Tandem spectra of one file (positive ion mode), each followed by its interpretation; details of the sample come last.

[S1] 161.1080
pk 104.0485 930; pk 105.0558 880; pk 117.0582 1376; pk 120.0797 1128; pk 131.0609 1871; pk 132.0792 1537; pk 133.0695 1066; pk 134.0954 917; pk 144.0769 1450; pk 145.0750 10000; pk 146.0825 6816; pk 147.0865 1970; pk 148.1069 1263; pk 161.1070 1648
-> Ion formula probably C10H13N2+. A better scan would help confirm this. RT 12.7 min.

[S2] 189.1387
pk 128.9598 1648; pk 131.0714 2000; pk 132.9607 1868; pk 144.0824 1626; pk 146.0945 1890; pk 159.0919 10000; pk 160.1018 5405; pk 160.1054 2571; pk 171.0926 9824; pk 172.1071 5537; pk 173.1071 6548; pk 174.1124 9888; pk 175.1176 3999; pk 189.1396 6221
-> Ion formula probably C12H17N2+. Much of the strong signal is not assigned to this ion. RT 13.0 min.

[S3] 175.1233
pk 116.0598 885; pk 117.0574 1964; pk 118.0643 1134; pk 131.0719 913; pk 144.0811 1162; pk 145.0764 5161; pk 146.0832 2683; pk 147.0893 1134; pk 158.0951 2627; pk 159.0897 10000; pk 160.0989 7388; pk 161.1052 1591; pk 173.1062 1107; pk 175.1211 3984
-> C11H15N2+; most likely C11H14N2 as [M+H]+. No structure assigned. RT 12.5 min.
Peaks:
  m/z 175.1211 precursor
  m/z 160.0989 C10H12N2+•
  m/z 146.0832 C9H10N2+•
  m/z 145.0764 C9H9N2+ (C2H6 lost)
  m/z 144.0811 C10H10N+ (CH5N lost)
  m/z 118.0643 C8H8N+ (C3H7N lost)
  m/z 117.0574 C8H7N+•

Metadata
Source: Homo sapiens
Mass spectrometer: maXis
Method: UPLC-MS/MS, maXis
Material: sputum
Study: CF and non-CF sputa UPLC-MS/MS
